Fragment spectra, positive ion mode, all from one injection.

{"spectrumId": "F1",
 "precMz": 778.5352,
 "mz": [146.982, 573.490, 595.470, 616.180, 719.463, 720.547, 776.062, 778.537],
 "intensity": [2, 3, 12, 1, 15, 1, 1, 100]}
Tentative composition C42H78NNaO8P+. RT = 5.6 min.
Assigned peaks: 146.982 C2H5NaO4P+; 719.463 C39H69NaO8P+; 778.537 precursor

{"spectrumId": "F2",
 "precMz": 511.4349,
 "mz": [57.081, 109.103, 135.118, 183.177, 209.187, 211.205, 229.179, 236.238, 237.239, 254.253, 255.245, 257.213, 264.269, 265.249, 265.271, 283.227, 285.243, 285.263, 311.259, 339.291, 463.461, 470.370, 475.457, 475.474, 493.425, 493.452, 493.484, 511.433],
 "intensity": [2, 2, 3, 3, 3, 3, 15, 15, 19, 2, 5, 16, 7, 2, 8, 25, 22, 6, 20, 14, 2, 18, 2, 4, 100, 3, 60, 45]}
Tentative composition C31H59O5+. RT = 6.2 min.
Assigned peaks: 229.179 C13H25O3+; 257.213 C15H29O3+; 283.227 C17H31O3+; 285.243 C17H33O3+; 311.259 C19H35O3+; 339.291 C21H39O3+; 493.425 C31H57O4+; 511.433 precursor

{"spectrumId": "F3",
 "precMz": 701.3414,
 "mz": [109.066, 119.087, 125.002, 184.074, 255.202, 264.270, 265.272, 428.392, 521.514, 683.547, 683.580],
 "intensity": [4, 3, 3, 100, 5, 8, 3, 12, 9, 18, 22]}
Formula candidates: C37H49F3N4O4P+ (62% of fragment height). RT = 5.7 min

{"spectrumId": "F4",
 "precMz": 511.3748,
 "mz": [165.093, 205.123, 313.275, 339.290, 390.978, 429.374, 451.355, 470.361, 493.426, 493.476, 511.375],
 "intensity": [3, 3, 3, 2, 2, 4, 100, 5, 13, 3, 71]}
Neutral losses: C2H4O2 to 451.355. Formula candidates: C28H51N2O6+ (59% of fragment height); C31H52NaO4+ (58% of fragment height). RT = 6.3 min

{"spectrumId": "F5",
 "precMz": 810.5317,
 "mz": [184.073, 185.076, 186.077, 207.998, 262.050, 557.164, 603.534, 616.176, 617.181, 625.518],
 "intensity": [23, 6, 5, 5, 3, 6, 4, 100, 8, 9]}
Tentative composition C44H77NO10P+. A better scan would help confirm this. RT = 6.0 min

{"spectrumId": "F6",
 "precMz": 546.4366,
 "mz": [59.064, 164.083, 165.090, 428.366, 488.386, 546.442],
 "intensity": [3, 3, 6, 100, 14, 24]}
Unassigned. RT = 6.3 min

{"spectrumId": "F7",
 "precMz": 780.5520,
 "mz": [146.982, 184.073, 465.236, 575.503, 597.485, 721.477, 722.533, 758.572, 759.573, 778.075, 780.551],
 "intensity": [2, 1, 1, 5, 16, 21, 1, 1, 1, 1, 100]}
C42H80NNaO8P+; most likely C42H80NO8P as [M+Na]+. No structure assigned. RT = 6.2 min.
Assigned peaks: 146.982 C2H5NaO4P+; 721.477 C39H71NaO8P+; 780.551 precursor

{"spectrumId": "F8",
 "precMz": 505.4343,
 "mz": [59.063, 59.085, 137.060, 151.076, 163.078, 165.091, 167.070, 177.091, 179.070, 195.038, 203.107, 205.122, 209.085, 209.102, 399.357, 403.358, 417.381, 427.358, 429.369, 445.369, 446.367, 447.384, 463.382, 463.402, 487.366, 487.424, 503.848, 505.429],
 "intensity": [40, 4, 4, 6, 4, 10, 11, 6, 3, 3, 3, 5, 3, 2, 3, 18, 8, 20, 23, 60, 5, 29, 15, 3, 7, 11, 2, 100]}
Neutral losses: H2O to 487.424. By mass alone: 59.085 C4H11+. RT = 5.8 min

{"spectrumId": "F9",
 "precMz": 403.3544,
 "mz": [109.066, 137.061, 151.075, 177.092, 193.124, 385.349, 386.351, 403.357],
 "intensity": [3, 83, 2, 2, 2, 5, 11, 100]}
C27H47O2+; most likely C27H46O2 as [M+H]+. No structure assigned. RT = 5.7 min.
Assigned peaks: 137.061 C8H9O2+; 385.349 C27H45O+; 403.357 precursor
Possible structures for C27H46O2 [M+H]+ (probability): delta-Tocopherol, Cc1cc(O)cc2c1OC(C)(CCCC(C)CCCC(C)CCCC(C)C)CC2, p=0.19; CC1=CC(=O)C=C(CCC(C)CCCC(C)CCCC(C)CCCC(C)C)C1=O (in silico), p=0.08; Cc1cc2c(cc1O)CCC(C)(CCCC(C)CCCC(C)CCCC(C)C)O2, p=0.03; none of these, p=0.70

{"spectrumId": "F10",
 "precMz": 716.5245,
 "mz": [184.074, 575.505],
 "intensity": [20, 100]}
Tentative composition C39H75NO8P+. Class: Glycerophospholipids. RT = 6.4 min.
Assigned peaks: 184.074 C5H15NO4P+; 575.505 C37H67O4+

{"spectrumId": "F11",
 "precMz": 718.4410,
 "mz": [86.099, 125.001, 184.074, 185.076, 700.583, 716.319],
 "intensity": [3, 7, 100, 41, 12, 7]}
Tentative composition C38H66NNaO8P+. RT = 6.1 min

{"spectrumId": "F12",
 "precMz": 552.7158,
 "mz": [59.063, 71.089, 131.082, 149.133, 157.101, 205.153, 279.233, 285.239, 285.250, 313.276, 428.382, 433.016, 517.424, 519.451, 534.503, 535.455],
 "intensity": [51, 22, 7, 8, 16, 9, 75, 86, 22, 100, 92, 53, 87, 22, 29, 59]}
By mass alone: 157.101 C12H13+, 149.133 C11H17+. RT = 6.3 min

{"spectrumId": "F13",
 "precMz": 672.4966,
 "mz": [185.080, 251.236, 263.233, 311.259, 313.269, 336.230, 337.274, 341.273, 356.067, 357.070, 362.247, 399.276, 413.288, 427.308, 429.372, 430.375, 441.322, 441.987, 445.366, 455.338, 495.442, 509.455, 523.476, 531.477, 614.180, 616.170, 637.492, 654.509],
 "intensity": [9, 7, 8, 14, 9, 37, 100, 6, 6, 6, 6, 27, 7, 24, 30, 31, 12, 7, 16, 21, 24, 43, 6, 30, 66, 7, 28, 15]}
C37H71NO7P+; most likely C37H70NO7P as [M+H]+. No structure assigned. RT = 6.0 min.
Assigned peaks: 251.236 C17H31O+; 311.259 C19H35O3+; 336.230 C16H35NO4P+; 337.274 C21H37O3+; 362.247 C18H37NO4P+; 429.372 C29H49O2+; 495.442 C31H59O4+; 509.455 C32H61O4+; 523.476 C33H63O4+; 531.477 C35H63O3+

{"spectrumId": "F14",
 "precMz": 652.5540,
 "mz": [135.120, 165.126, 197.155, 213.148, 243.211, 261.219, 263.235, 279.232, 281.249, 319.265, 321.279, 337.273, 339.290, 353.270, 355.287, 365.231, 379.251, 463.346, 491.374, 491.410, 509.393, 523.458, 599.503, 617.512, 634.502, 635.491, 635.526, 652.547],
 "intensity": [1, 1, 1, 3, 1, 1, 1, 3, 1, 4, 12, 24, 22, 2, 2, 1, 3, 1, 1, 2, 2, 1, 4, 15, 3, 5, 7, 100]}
Formula candidates: C39H74NO6+ (78% of fragment height). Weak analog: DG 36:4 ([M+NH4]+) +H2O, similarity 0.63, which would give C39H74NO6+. RT = 6.0 min

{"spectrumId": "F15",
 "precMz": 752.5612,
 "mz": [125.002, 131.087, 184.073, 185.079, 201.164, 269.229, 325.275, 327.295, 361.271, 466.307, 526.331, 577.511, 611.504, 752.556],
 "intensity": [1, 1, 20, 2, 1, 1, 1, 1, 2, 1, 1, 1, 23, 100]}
Tentative composition C43H79NO7P+. RT = 6.1 min.
Assigned peaks: 184.073 C5H15NO4P+; 752.556 precursor

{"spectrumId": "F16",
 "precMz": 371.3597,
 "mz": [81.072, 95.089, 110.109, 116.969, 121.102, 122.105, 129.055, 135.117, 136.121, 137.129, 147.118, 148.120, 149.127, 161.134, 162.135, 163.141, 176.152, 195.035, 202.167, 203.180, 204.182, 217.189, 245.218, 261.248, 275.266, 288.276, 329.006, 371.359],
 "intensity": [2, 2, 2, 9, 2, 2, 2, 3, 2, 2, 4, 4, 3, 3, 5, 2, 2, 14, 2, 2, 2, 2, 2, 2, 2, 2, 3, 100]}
By mass alone: 161.134 C12H17+, 147.118 C11H15+, 135.117 C10H15+, 121.102 C9H13+. RT = 5.9 min

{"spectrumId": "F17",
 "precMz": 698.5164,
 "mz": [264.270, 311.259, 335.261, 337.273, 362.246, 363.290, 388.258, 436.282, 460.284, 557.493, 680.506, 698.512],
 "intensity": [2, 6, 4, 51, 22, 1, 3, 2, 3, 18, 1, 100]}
A weak lead: PE O-34:4, C39H72NO7P, [M+H]+. RT = 6.1 min.
Assigned peaks: 264.270 C18H34N+; 311.259 C19H35O3+; 337.273 C21H37O3+; 362.246 C18H37NO4P+; 460.284 C23H43NO6P+; 557.493 C37H65O3+; 698.512 precursor

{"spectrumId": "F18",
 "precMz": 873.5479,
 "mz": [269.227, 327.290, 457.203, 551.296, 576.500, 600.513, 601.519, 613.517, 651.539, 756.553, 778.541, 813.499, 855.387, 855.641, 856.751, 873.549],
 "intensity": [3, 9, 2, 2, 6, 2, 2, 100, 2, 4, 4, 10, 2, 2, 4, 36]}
C46H82O13P+; most likely C46H81O13P as [M+H]+. No structure assigned. RT = 5.6 min.
Assigned peaks: 327.290 C20H39O3+; 613.517 C40H69O4+; 873.549 precursor

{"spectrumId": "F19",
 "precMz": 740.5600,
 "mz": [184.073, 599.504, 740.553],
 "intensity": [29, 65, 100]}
Formula candidates: C42H79NO7P+ (89% of fragment height); C49H74NO4+ (83% of fragment height). The first would be C42H78NO7P as [M+H]+. If C42H79NO7P+: main product ions: 599.504 C39H67O4+, 184.073 C5H15NO4P+. RT = 6.0 min

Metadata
Organism: Homo sapiens
Method: QTOF positive mode
Material: white subcutaneous adipose tissue
Title: Metabolomics Workbench ST000662 - GNPS - Lipidomics of hormone-sensitive lipase variants
Accession: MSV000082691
